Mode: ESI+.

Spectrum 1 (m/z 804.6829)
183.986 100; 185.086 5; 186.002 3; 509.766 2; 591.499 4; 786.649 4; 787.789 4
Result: Ion formula probably C46H95NO7P+. This scan alone may not settle the call. Retention 75.5 min.

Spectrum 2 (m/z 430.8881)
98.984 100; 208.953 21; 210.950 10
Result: Reads as inorganic or metal-containing ion. (p = 0.80). Retention 75.6 min.

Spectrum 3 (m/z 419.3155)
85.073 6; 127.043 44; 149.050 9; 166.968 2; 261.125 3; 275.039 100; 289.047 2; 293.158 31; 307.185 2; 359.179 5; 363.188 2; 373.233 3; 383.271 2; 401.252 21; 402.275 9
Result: Ion formula probably C26H43O4+. Some main peaks are unassigned, so the spectrum may be mixed. Retention 75.6 min.

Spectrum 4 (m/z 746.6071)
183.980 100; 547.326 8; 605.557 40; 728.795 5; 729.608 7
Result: Ion formula probably C42H85NO7P+. This scan alone may not settle the call. Retention 75.7 min.

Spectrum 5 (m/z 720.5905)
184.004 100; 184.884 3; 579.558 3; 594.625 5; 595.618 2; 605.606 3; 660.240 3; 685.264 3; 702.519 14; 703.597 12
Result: Ion formula probably C40H83NO7P+. This scan alone may not settle the call. Retention 75.7 min.

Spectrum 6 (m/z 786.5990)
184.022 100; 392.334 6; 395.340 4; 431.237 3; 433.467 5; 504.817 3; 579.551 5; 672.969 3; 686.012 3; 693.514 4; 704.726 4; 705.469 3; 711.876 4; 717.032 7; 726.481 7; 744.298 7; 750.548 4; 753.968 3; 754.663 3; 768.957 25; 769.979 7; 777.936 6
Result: Ion formula probably C44H85NO8P+. This scan alone may not settle the call. Retention 75.8 min.

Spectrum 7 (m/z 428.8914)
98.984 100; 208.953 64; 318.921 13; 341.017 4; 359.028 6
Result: Likely Tris(1,3-dichloro-2-propyl) phosphate, O=P(OC(CCl)CCl)(OC(CCl)CCl)OC(CCl)CCl or a close isomer (C9H15Cl6O4P, [M+H]+). Class: Organic phosphoric acids and derivatives. (p = 0.77). Retention 75.8 min.
Assigned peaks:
- 208.953 C3H8Cl2O4P+
Candidates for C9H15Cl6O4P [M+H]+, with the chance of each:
- Tris(1,3-dichloro-2-propyl) phosphate, O=P(OC(CCl)CCl)(OC(CCl)CCl)OC(CCl)CCl (40%)
- other (60%)

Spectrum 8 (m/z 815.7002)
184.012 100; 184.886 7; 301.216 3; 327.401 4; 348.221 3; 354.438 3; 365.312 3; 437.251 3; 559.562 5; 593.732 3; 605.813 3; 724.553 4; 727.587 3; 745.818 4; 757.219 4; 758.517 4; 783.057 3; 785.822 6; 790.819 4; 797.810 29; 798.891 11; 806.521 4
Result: Ion formula probably C47H96N2O6P+. Retention 75.9 min.

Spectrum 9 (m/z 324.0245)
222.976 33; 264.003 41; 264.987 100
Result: Losses from the precursor: C2H4O2 to 264.003. Tentative formulas, best first: C11H12NNaO7P+ (100% of fragment height); C6H16NO10P2+ (100% of fragment height). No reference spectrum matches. Retention 76.0 min.

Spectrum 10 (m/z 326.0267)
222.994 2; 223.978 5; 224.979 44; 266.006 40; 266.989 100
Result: Reads as inorganic or metal-containing ion. This scan alone may not settle the call. (p = 0.77). Retention 76.1 min.

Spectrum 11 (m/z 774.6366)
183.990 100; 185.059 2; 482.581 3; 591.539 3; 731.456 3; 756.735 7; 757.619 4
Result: Ion formula C44H89NO7P+; adduct and structure open. This scan alone may not settle the call. Retention 76.1 min.

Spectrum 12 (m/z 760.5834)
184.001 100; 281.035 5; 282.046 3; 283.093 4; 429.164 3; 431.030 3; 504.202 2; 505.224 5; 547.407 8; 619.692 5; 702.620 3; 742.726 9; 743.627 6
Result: A weak lead: PC 34:1, C42H82NO8P, [M+H]+. (p = 0.58). Retention 76.1 min.
Assigned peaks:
- 184.001 C3H7NO6P+

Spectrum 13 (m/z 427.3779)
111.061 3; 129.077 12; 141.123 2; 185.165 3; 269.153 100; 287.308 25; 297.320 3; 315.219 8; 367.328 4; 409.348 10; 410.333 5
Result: Ion formula C26H51O4+; adduct and structure open. This scan alone may not settle the call. Some main peaks are unassigned, so the spectrum may be mixed. Retention 76.2 min.

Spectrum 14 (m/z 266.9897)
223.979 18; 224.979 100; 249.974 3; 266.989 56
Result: Reads as inorganic or metal-containing ion. (p = 0.80). Retention 76.2 min.

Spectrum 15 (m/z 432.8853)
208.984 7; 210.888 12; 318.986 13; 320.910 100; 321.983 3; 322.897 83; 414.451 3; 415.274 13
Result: Reads as inorganic or metal-containing ion. This scan alone may not settle the call. (p = 0.78). Retention 76.2 min.

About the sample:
Organism or sample type: Homo sapiens
Acquired on: LTQ Orbitrap Velos
Method: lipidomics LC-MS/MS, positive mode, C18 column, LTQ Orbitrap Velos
Material: cultured lung cells, lipid extract
Time: 36 h
Treatment: mock infection
Strain: Calu-3
Extract: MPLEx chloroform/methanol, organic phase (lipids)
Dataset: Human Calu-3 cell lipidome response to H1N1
Tags: omics, lipidomics, H7N9
Accession: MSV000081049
